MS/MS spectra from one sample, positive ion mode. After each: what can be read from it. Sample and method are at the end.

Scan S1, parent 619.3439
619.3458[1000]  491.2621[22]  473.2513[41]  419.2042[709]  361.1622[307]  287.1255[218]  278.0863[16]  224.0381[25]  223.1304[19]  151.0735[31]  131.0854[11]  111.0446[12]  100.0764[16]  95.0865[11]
C32H52NaO10+; most likely C32H52O10 as [M+Na]+. No structure assigned. Retention 604 s.
Peak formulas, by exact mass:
151.0735 = C7H12NaO2+
287.1255 = C15H20NaO4+
361.1622 = C18H26NaO6+
419.2042 = C21H32NaO7+
473.2513 = C25H38NaO7+ loss of C7H14O3
619.3458 = precursor

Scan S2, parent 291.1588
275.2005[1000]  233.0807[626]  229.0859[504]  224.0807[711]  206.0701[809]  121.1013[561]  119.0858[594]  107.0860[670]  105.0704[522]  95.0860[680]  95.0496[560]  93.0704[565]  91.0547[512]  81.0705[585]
C17H23O4+; most likely C17H22O4 as [M+H]+. No structure assigned. A better scan would help confirm this. Retention 647 s.
Peak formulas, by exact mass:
81.0705 = C6H9+
91.0547 = C7H7+
93.0704 = C7H9+ loss of C10H14O4
95.0496 = C6H7O+ loss of C11H16O3
95.0860 = C7H11+ loss of C10H12O4
105.0704 = C8H9+ loss of C9H14O4
107.0860 = C8H11+ loss of C9H12O4
119.0858 = C9H11+ loss of C8H12O4
121.1013 = C9H13+ loss of C8H10O4
229.0859 = C14H13O3+ loss of C3H10O
233.0807 = C13H13O4+ loss of C4H10

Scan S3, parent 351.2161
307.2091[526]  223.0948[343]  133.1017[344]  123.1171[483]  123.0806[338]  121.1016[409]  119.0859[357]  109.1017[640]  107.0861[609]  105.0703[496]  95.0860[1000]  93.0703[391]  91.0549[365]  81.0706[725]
Small ions: 133.1017 C10H13+, 123.1171 C9H15+, 123.0806 C8H11O+, 121.1016 C9H13+, 119.0859 C9H11+, 109.1017 C8H13+, 107.0861 C8H11+, 105.0703 C8H9+, 95.0860 C7H11+, 93.0703 C7H9+, 91.0549 C7H7+, 81.0706 C6H9+. Retention 670 s.

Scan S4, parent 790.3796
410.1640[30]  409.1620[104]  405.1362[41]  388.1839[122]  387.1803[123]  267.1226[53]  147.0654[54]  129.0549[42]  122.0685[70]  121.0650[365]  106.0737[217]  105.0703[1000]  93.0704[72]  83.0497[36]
C44H56NO12+; most likely C22H26O6 as [2M+NH4]+. No structure assigned. Another ion of the same compound would help confirm this. Retention 643 s.
Peak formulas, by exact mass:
93.0704 = C7H9+
105.0703 = C8H9+
121.0650 = C8H9O+
129.0549 = C6H9O3+
147.0654 = C6H11O4+
267.1226 = C14H19O5+
387.1803 = C22H27O6+
388.1839 = C29H24O+•

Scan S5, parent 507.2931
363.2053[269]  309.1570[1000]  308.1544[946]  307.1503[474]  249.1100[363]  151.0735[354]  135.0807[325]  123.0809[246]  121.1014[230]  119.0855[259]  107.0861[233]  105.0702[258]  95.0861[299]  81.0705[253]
Small ions: 135.0807 C9H11O+, 123.0809 C8H11O+, 121.1014 C9H13+, 119.0855 C9H11+, 107.0861 C8H11+, 105.0702 C8H9+, 95.0861 C7H11+, 81.0705 C6H9+. Retention 625 s.

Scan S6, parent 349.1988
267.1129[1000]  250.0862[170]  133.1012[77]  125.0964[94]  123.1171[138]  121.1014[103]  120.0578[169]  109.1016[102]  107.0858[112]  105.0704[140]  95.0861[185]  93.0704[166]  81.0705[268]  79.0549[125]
Ion formula probably C18H30NaO5+. The call may need more than this one scan. Retention 629 s.
Peak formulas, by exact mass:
79.0549 = C6H7+
81.0705 = C6H9+
93.0704 = C7H9+
95.0861 = C7H11+
105.0704 = C8H9+
107.0858 = C8H11+
109.1016 = C8H13+
120.0578 = C8H8O+•
121.1014 = C9H13+
123.1171 = C9H15+
125.0964 = C8H13O+
133.1012 = C10H13+

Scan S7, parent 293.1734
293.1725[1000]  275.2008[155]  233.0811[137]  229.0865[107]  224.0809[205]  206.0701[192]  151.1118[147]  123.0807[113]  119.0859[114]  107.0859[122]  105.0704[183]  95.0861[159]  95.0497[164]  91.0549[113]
Small ions: 151.1118 C10H15O+, 123.0807 C8H11O+, 119.0859 C9H11+, 107.0859 C8H11+, 105.0704 C8H9+, 95.0861 C7H11+, 95.0497 C6H7O+, 91.0549 C7H7+. Retention 615 s.

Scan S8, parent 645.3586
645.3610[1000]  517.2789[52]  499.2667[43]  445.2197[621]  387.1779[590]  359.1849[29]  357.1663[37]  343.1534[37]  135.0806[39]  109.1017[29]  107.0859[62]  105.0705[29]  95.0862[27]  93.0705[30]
Small ions: 135.0806 C9H11O+, 107.0859 C8H11+. Retention 623 s.

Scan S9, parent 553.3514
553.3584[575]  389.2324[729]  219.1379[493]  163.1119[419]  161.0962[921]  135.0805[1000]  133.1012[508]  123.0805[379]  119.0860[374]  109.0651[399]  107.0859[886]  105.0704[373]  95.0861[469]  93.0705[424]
Tentative formulas, best first: C34H49O6+ (score 0.88, explains 95%). Assuming C34H49O6+: fragments: 389.2324 C23H33O5+, 219.1379 C14H19O2+, 163.1119 C11H15O+, 161.0962 C11H13O+, 135.0805 C9H11O+, 133.1012 C10H13+, 123.0805 C8H11O+, 119.0860 C9H11+, 109.0651 C7H9O+, 107.0859 C8H11+, 105.0704 C8H9+, 95.0861 C7H11+, 93.0705 C7H9+. Retention 659 s.

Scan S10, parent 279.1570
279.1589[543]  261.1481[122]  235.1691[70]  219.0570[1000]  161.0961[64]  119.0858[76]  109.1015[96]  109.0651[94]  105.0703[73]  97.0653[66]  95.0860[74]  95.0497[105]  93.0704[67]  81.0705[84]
Ion formula probably C14H24NaO4+. A better scan would help confirm this. Retention 601 s.

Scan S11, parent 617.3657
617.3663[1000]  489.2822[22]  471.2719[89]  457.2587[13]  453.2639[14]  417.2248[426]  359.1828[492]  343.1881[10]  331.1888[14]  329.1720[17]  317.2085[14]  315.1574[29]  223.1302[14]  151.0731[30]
Ion formula probably C33H54NaO9+. Retention 666 s.
Peak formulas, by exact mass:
151.0731 = C7H12NaO2+
315.1574 = C17H24NaO4+
417.2248 = C22H34NaO6+
471.2719 = C26H40NaO6+ loss of C7H14O3
617.3663 = precursor

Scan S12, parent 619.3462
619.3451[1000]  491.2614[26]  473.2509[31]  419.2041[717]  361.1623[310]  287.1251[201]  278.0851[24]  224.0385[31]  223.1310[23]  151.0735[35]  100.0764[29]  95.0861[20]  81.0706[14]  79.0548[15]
C32H52NaO10+; most likely C32H52O10 as [M+Na]+. No structure assigned. Retention 604 s.
Peak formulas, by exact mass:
151.0735 = C7H12NaO2+
361.1623 = C18H26NaO6+
419.2041 = C21H32NaO7+
619.3451 = precursor

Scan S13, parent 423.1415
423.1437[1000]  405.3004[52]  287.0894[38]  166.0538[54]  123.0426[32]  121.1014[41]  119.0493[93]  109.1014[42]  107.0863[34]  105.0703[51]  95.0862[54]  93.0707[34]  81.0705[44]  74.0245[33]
Small ions: 121.1014 C9H13+, 109.1014 C8H13+, 107.0863 C8H11+, 105.0703 C8H9+, 95.0862 C7H11+, 81.0705 C6H9+. Retention 657 s.

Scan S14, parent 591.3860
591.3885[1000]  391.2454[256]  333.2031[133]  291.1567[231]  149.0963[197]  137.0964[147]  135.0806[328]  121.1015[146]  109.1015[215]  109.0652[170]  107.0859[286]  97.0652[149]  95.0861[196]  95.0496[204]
Small ions: 149.0963 C10H13O+, 137.0964 C9H13O+, 135.0806 C9H11O+, 121.1015 C9H13+, 109.1015 C8H13+, 109.0652 C7H9O+, 107.0859 C8H11+, 97.0652 C6H9O+, 95.0861 C7H11+, 95.0496 C6H7O+. Retention 668 s.

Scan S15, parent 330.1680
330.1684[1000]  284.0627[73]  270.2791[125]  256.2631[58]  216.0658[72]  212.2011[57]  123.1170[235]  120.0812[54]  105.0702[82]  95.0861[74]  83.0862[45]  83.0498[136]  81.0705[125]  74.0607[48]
C17H25NNaO4+; most likely C17H25NO4 as [M+Na]+. No structure assigned. Another ion of the same compound would help confirm this. Retention 617 s.
Peak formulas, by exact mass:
74.0607 = C3H8NO+
81.0705 = C6H9+
83.0498 = C5H7O+
83.0862 = C6H11+
95.0861 = C7H11+
105.0702 = C8H9+
120.0812 = C8H10N+
123.1170 = C9H15+
330.1684 = precursor

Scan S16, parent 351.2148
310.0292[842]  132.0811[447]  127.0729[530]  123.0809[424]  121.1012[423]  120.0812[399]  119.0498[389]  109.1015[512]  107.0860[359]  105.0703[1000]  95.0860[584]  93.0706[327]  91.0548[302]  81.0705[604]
Small ions: 132.0811 C9H10N+, 123.0809 C8H11O+, 121.1012 C9H13+, 120.0812 C8H10N+, 109.1015 C8H13+, 107.0860 C8H11+, 105.0703 C8H9+, 95.0860 C7H11+, 93.0706 C7H9+, 91.0548 C7H7+, 81.0705 C6H9+. Retention 663 s.

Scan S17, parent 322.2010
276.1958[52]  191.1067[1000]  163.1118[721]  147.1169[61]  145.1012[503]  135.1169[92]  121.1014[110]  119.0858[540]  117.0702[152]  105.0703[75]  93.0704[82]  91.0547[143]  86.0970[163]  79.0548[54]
Likely CFA-L-isoleucine, CCC1C=C(C(=O)NC(C(=O)O)C(C)CC)C2CCC(=O)C2C1 or a close isomer (C18H27NO4, [M+H]+). Class: Carboxylic acids and derivatives. Retention 639 s.
Peak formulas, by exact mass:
79.0548 = C6H7+
86.0970 = C5H12N+
91.0547 = C7H7+
93.0704 = C7H9+
105.0703 = C8H9+
117.0702 = C9H9+
119.0858 = C9H11+
121.1014 = C9H13+
135.1169 = C10H15+ loss of C8H13NO4
145.1012 = C11H13+ loss of C7H15NO4
147.1169 = C11H15+ loss of C7H13NO4
163.1118 = C11H15O+ loss of C7H13NO3
191.1067 = C12H15O2+ loss of C6H13NO2
276.1958 = C17H26NO2+ loss of CH2O2
Structure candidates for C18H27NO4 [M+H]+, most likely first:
44% CFA-L-isoleucine, CCC1C=C(C(=O)NC(C(=O)O)C(C)CC)C2CCC(=O)C2C1
56% none of these

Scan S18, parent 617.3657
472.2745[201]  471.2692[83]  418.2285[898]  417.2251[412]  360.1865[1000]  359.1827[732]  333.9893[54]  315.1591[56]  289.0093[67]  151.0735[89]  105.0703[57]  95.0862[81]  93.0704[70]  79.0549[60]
Ion formula probably C31H49N6O7+. The call may need more than this one scan. Retention 667 s.

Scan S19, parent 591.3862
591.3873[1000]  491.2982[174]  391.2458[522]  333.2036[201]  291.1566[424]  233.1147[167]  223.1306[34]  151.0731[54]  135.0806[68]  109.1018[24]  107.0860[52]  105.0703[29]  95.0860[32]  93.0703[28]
Small ions: 135.0806 C9H11O+, 107.0860 C8H11+, 105.0703 C8H9+, 95.0860 C7H11+, 93.0703 C7H9+. Retention 672 s.

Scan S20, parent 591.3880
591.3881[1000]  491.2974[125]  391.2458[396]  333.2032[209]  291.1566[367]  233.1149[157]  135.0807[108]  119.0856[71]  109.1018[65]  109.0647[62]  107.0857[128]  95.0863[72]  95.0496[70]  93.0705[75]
Ion formula probably C34H55O8+. Another ion of the same compound would help confirm this. Retention 669 s.

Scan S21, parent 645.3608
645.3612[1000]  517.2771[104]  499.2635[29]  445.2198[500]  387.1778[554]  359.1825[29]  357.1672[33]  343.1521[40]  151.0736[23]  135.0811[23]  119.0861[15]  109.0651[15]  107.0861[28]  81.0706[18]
No annotation. Retention 621 s.

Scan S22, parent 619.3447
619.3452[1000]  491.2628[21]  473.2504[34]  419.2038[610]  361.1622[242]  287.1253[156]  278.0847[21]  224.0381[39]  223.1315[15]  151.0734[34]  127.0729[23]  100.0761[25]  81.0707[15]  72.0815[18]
C32H52NaO10+; most likely C32H52O10 as [M+Na]+. No structure assigned. Retention 603 s.

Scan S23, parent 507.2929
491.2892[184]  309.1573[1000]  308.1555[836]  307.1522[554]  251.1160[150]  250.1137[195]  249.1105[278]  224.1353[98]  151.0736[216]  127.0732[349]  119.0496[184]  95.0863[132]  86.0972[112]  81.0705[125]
Small ions: 81.0705 C6H9+. Retention 607 s.

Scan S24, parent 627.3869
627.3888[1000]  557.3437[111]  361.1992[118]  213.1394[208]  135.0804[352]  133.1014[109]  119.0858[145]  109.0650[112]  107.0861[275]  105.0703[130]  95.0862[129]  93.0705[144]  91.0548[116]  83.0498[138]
Small ions: 135.0804 C9H11O+, 133.1014 C10H13+, 119.0858 C9H11+, 109.0650 C7H9O+, 107.0861 C8H11+, 105.0703 C8H9+, 95.0862 C7H11+, 93.0705 C7H9+, 91.0548 C7H7+, 83.0498 C5H7O+. Retention 669 s.

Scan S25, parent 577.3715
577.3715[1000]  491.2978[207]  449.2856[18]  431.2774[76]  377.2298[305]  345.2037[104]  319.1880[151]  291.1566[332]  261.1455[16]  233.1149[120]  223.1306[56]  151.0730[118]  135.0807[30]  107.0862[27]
Small ions: 135.0807 C9H11O+, 107.0862 C8H11+. Retention 672 s.

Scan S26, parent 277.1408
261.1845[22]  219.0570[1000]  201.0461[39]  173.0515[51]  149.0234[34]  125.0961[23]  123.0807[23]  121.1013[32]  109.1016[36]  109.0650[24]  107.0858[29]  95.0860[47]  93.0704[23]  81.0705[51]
Ion formula probably C14H22NaO4+. Another ion of the same compound would help confirm this. Much of the strong signal is not assigned to this ion. Retention 638 s.

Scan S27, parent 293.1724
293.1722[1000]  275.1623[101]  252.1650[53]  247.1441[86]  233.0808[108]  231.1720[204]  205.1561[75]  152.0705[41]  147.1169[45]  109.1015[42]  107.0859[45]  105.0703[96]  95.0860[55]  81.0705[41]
C15H26NaO4+; most likely C15H26O4 as [M+Na]+. No structure assigned. A better scan would help confirm this. Retention 606 s.
Peak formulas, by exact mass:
81.0705 = C6H9+
95.0860 = C7H11+ loss of C8H15NaO4
105.0703 = C8H9+ loss of C7H17NaO4
107.0859 = C8H11+ loss of C7H15NaO4
109.1015 = C8H13+ loss of C7H13NaO4
147.1169 = C11H15+ loss of C4H11NaO4
205.1561 = C12H22NaO+ loss of C3H4O3
231.1720 = C14H24NaO+ loss of CH2O3
275.1623 = C15H24NaO3+ loss of H2O
293.1722 = precursor

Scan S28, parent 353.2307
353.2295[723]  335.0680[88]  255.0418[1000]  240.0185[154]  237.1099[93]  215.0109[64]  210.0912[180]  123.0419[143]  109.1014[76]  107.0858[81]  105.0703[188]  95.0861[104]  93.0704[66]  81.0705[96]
Small ions: 109.1014 C8H13+, 107.0858 C8H11+, 105.0703 C8H9+, 95.0861 C7H11+, 93.0704 C7H9+, 81.0705 C6H9+. Retention 637 s.

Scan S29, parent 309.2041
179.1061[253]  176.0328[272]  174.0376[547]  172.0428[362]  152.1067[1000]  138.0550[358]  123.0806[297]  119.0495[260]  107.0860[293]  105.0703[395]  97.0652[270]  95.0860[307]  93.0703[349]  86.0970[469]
Small ions: 107.0860 C8H11+, 105.0703 C8H9+, 97.0652 C6H9O+, 95.0860 C7H11+, 93.0703 C7H9+, 86.0970 C5H12N+. Retention 608 s.

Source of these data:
Organism listed for the study: Streptomyces
Mass spectrometer: Q Exactive
Study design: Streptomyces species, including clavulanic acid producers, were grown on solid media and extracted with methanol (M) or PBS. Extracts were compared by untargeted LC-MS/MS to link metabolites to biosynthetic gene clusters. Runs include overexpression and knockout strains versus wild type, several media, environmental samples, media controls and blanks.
Extract: methanol
Data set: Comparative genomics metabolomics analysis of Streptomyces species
